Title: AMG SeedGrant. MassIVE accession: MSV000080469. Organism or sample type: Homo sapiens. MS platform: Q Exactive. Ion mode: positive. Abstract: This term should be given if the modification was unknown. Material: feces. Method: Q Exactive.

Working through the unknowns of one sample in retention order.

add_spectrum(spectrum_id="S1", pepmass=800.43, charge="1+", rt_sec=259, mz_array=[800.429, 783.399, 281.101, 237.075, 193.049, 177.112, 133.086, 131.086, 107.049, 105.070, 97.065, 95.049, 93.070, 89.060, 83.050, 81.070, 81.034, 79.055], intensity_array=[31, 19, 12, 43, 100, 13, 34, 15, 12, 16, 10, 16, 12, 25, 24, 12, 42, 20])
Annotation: Fragments with one fitting formula: 133.086 C6H13O3+, 131.086 C10H11+, 107.049 C7H7O+, 105.070 C8H9+, 97.065 C6H9O+, 95.049 C6H7O+, 93.070 C7H9+, 89.060 C4H9O2+, 83.050 C5H7O+, 81.070 C6H9+, 81.034 C5H5O+, 79.055 C6H7+. Commonly read as 133.086 (polyethylene glycol unit), 89.060 (polyethylene glycol unit), though other structures fit. No formula scored well. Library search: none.

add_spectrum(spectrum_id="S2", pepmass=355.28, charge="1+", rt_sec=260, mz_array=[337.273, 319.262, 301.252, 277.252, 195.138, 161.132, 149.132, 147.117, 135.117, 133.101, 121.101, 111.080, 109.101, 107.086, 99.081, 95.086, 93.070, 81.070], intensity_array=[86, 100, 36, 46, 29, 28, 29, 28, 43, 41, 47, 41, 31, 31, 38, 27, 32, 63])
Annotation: Fragments with one fitting formula: 149.132 C11H17+, 147.117 C11H15+, 135.117 C10H15+, 133.101 C10H13+, 121.101 C9H13+, 111.080 C7H11O+, 109.101 C8H13+, 107.086 C8H11+, 99.081 C6H11O+, 95.086 C7H11+, 93.070 C7H9+, 81.070 C6H9+. No formula scored well. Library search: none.

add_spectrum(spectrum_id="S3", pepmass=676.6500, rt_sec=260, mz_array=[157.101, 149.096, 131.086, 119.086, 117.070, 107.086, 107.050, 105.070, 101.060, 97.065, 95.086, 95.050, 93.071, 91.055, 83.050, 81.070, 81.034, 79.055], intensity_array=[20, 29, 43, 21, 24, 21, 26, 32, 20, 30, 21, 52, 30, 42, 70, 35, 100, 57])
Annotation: Fragments with one fitting formula: 157.101 C12H13+, 149.096 C10H13O+, 131.086 C10H11+, 119.086 C9H11+, 117.070 C9H9+, 107.086 C8H11+, 107.050 C7H7O+, 105.070 C8H9+, 101.060 C5H9O2+, 97.065 C6H9O+, 95.086 C7H11+, 95.050 C6H7O+, 93.071 C7H9+, 91.055 C7H7+, 83.050 C5H7O+, 81.070 C6H9+, 81.034 C5H5O+, 79.055 C6H7+. Commonly read as 91.055 (benzyl or tropylium), though other structures fit. No formula scored well. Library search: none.

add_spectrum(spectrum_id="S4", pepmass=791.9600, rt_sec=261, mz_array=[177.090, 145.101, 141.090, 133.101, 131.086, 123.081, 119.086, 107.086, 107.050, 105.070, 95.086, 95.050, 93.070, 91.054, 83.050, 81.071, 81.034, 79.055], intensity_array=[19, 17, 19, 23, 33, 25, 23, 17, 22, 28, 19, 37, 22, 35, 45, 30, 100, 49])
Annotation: Fragments with one fitting formula: 145.101 C11H13+, 133.101 C10H13+, 131.086 C10H11+, 123.081 C8H11O+, 119.086 C9H11+, 107.086 C8H11+, 107.050 C7H7O+, 105.070 C8H9+, 95.086 C7H11+, 95.050 C6H7O+, 93.070 C7H9+, 91.054 C7H7+, 83.050 C5H7O+, 81.071 C6H9+, 81.034 C5H5O+, 79.055 C6H7+. Commonly read as 91.054 (benzyl or tropylium), though other structures fit. No formula scored well. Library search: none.

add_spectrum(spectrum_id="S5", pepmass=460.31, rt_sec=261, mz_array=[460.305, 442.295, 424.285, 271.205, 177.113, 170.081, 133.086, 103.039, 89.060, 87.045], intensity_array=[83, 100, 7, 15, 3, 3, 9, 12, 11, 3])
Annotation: Fragments with one fitting formula: 133.086 C6H13O3+, 103.039 C4H7O3+, 89.060 C4H9O2+. No formula scored well. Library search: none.

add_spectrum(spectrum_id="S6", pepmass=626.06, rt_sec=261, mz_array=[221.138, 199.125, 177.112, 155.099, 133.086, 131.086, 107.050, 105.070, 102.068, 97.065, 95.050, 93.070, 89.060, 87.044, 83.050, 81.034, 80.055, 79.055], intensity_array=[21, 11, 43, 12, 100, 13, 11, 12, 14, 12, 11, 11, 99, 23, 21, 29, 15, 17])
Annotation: Fragments with one fitting formula: 133.086 C6H13O3+, 131.086 C10H11+, 107.050 C7H7O+, 105.070 C8H9+, 97.065 C6H9O+, 95.050 C6H7O+, 93.070 C7H9+, 89.060 C4H9O2+, 87.044 C4H7O2+, 83.050 C5H7O+, 81.034 C5H5O+, 79.055 C6H7+. Commonly read as 133.086 (polyethylene glycol unit), 89.060 (polyethylene glycol unit), though other structures fit. No formula scored well. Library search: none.

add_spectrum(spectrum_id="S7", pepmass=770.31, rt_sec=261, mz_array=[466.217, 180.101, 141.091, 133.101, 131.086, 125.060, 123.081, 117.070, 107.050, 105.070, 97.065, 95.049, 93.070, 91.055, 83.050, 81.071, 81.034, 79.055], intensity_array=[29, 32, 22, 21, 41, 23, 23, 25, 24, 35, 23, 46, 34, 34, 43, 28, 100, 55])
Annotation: Fragments with one fitting formula: 141.091 C8H13O2+, 133.101 C10H13+, 131.086 C10H11+, 125.060 C7H9O2+, 123.081 C8H11O+, 117.070 C9H9+, 107.050 C7H7O+, 105.070 C8H9+, 97.065 C6H9O+, 95.049 C6H7O+, 93.070 C7H9+, 91.055 C7H7+, 83.050 C5H7O+, 81.071 C6H9+, 81.034 C5H5O+, 79.055 C6H7+. Commonly read as 91.055 (benzyl or tropylium), though other structures fit. No formula scored well. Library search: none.

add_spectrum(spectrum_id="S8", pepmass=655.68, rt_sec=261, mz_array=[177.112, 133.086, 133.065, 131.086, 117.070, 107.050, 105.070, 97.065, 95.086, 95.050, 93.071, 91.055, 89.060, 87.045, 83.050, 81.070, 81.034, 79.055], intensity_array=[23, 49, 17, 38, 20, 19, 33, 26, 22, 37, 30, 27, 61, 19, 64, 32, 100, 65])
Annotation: Fragments with one fitting formula: 133.086 C6H13O3+, 131.086 C10H11+, 117.070 C9H9+, 107.050 C7H7O+, 105.070 C8H9+, 97.065 C6H9O+, 95.086 C7H11+, 95.050 C6H7O+, 93.071 C7H9+, 91.055 C7H7+, 89.060 C4H9O2+, 87.045 C4H7O2+, 83.050 C5H7O+, 81.070 C6H9+, 81.034 C5H5O+, 79.055 C6H7+. Commonly read as 133.086 (polyethylene glycol unit), 91.055 (benzyl or tropylium), 89.060 (polyethylene glycol unit), though other structures fit. No formula scored well. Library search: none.

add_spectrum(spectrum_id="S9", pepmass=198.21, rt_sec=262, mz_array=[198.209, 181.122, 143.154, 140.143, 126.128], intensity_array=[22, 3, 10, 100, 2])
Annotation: Fragments with one fitting formula: 143.154 C8H19N2+, 140.143 C9H18N+. No formula scored well. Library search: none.

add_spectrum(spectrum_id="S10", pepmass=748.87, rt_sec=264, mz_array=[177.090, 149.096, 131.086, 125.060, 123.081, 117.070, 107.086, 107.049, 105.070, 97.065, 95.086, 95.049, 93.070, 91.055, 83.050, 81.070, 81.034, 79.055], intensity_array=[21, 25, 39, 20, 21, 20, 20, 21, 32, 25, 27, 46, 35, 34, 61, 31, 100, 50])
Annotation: Fragments with one fitting formula: 131.086 C10H11+, 125.060 C7H9O2+, 123.081 C8H11O+, 117.070 C9H9+, 107.086 C8H11+, 107.049 C7H7O+, 105.070 C8H9+, 97.065 C6H9O+, 95.086 C7H11+, 95.049 C6H7O+, 93.070 C7H9+, 91.055 C7H7+, 83.050 C5H7O+, 81.070 C6H9+, 81.034 C5H5O+, 79.055 C6H7+. Commonly read as 91.055 (benzyl or tropylium), though other structures fit. No formula scored well. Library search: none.

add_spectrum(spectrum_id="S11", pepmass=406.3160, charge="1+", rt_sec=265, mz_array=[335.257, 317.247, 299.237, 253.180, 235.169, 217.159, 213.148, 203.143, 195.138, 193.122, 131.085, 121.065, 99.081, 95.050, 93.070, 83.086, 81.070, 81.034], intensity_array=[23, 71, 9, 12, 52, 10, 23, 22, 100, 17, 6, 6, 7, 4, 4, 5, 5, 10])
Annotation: Fragments with one fitting formula: 131.085 C10H11+, 99.081 C6H11O+, 81.034 C5H5O+. No formula scored well. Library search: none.

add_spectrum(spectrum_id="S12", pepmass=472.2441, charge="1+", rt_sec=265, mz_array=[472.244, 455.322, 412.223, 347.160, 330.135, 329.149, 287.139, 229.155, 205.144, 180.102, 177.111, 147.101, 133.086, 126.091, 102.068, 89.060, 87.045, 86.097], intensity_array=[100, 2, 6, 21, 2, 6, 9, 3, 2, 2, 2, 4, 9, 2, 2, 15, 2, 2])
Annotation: Fragments with one fitting formula: 133.086 C6H13O3+, 126.091 C7H12NO+, 89.060 C4H9O2+, 87.045 C4H7O2+, 86.097 C5H12N+. Commonly read as 133.086 (polyethylene glycol unit), 89.060 (polyethylene glycol unit), though other structures fit. No formula scored well. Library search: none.

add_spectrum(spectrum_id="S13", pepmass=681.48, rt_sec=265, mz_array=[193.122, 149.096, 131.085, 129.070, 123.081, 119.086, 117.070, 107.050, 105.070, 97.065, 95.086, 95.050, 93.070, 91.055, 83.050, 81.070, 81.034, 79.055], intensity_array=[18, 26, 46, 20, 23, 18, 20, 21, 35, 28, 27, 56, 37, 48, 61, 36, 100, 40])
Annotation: Fragments with one fitting formula: 149.096 C10H13O+, 131.085 C10H11+, 129.070 C10H9+, 123.081 C8H11O+, 119.086 C9H11+, 117.070 C9H9+, 107.050 C7H7O+, 105.070 C8H9+, 97.065 C6H9O+, 95.086 C7H11+, 95.050 C6H7O+, 93.070 C7H9+, 91.055 C7H7+, 83.050 C5H7O+, 81.070 C6H9+, 81.034 C5H5O+, 79.055 C6H7+. Commonly read as 91.055 (benzyl or tropylium), though other structures fit. No formula scored well. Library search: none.

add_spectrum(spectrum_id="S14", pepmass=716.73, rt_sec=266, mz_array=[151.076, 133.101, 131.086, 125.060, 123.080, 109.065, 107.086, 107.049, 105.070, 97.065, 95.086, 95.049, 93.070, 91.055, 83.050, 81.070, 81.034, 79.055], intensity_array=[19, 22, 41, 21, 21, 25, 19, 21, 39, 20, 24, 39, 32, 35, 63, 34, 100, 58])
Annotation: Fragments with one fitting formula: 133.101 C10H13+, 131.086 C10H11+, 125.060 C7H9O2+, 123.080 C8H11O+, 109.065 C7H9O+, 107.086 C8H11+, 107.049 C7H7O+, 105.070 C8H9+, 97.065 C6H9O+, 95.086 C7H11+, 95.049 C6H7O+, 93.070 C7H9+, 91.055 C7H7+, 83.050 C5H7O+, 81.070 C6H9+, 81.034 C5H5O+, 79.055 C6H7+. Commonly read as 91.055 (benzyl or tropylium), though other structures fit. No formula scored well. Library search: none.

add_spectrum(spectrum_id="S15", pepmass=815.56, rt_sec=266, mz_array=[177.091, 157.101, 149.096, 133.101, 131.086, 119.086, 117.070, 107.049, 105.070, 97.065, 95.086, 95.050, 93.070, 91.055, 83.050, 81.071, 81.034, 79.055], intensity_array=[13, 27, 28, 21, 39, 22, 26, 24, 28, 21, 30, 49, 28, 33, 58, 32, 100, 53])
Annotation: Fragments with one fitting formula: 157.101 C12H13+, 133.101 C10H13+, 131.086 C10H11+, 119.086 C9H11+, 117.070 C9H9+, 107.049 C7H7O+, 105.070 C8H9+, 97.065 C6H9O+, 95.086 C7H11+, 95.050 C6H7O+, 93.070 C7H9+, 91.055 C7H7+, 83.050 C5H7O+, 81.071 C6H9+, 81.034 C5H5O+, 79.055 C6H7+. Commonly read as 91.055 (benzyl or tropylium), though other structures fit. No formula scored well. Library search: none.
